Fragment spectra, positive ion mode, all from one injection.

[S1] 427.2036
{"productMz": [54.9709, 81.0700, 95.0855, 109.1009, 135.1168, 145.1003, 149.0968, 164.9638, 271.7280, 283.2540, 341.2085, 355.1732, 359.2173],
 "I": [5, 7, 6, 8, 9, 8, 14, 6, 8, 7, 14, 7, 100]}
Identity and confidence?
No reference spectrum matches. Tentative formulas, best first: C18H32N2NaO8+ (score 0.08, explains 76%). By mass alone: 149.0968 C10H13O+, 135.1168 C10H15+, 109.1009 C8H13+, 95.0855 C7H11+, 81.0700 C6H9+. tR 5.7 min.

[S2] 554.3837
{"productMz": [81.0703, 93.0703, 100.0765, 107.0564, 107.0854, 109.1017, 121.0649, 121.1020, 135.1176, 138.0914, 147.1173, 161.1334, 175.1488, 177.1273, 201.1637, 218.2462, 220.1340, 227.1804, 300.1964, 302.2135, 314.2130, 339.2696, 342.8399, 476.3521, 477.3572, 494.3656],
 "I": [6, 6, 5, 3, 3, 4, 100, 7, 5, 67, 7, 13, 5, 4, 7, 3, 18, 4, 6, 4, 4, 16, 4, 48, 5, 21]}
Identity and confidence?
C34H52NO5+; most likely C34H51NO5 as [M+H]+. No structure assigned. Class: Steroids and steroid derivatives. tR 5.9 min.
Fragment ions: m/z 494.3656 C32H48NO3+ (C2H4O2 lost); m/z 476.3521 C32H46NO2+ (C2H6O3 lost); m/z 339.2696 C24H35O+; m/z 300.1964 C19H26NO2+; m/z 227.1804 C17H23+; m/z 220.1340 C13H18NO2+; m/z 201.1637 C15H21+; m/z 177.1273 C12H17O+; m/z 175.1488 C13H19+; m/z 161.1334 C12H17+; m/z 147.1173 C11H15+; m/z 138.0914 C8H12NO+; m/z 135.1176 C10H15+; m/z 121.1020 C9H13+; m/z 121.0649 C8H9O+; m/z 100.0765 C5H10NO+; m/z 93.0703 C7H9+; m/z 81.0703 C6H9+

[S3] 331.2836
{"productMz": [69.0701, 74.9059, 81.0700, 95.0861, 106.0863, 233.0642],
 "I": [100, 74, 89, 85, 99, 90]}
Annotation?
Tentative composition C19H39O4+. tR 6.3 min.
Fragment ions: m/z 95.0861 C7H11+; m/z 81.0700 C6H9+; m/z 69.0701 C5H9+

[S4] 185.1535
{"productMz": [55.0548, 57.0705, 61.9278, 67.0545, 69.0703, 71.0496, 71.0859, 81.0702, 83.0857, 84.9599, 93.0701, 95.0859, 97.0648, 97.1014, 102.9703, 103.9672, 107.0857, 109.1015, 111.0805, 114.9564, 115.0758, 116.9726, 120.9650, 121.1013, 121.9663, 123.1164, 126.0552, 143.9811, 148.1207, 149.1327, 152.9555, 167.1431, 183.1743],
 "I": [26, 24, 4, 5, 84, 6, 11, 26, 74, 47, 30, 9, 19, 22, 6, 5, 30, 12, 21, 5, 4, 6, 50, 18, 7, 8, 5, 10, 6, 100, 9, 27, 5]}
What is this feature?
Tentatively delta-Undecalactone, CCCCCCC1CCCC(=O)O1 or a related isomer (C11H20O2, [M+H]+). tR 6.5 min.
Ranked candidates: delta-Undecalactone, CCCCCCC1CCCC(=O)O1 as [M+H]+ (6%); 11-hydroxyundecanoic acid, O=C(O)CCCCCCCCCCO as [M+H-H2O]+ (6%); not listed (88%)
Fragment ions: m/z 167.1431 C11H19O+ (H2O lost); m/z 149.1327 C11H17+ (2 H2O lost); m/z 123.1164 C9H15+ (C2H6O2 lost); m/z 121.1013 C9H13+ (C2H8O2 lost); m/z 115.0758 C6H11O2+ (C5H10 lost); m/z 111.0805 C7H11O+ (C4H10O lost); m/z 109.1015 C8H13+ (C3H8O2 lost); m/z 107.0857 C8H11+ (C3H10O2 lost); m/z 97.1014 C7H13+ (C4H8O2 lost); m/z 97.0648 C6H9O+ (C5H12O lost); m/z 95.0859 C7H11+ (C4H10O2 lost); m/z 93.0701 C7H9+ (C4H12O2 lost); m/z 83.0857 C6H11+; m/z 81.0702 C6H9+; m/z 71.0859 C5H11+; m/z 71.0496 C4H7O+; m/z 69.0703 C5H9+; m/z 67.0545 C5H7+; m/z 57.0705 C4H9+; m/z 55.0548 C4H7+

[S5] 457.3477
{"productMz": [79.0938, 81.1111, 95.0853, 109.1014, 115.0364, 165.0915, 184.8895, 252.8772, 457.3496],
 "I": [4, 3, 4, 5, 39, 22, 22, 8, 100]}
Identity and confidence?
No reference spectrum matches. No confident formula. By mass alone: 109.1014 C8H13+, 95.0853 C7H11+. tR 7.6 min.

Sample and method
Species: Rattus norvegicus
MS platform: Q Exactive
Preparation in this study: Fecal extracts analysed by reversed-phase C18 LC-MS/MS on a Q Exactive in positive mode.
Sample metadata: treatment: control diet; material: feces
Study: ONR Primary - Rat - fecal
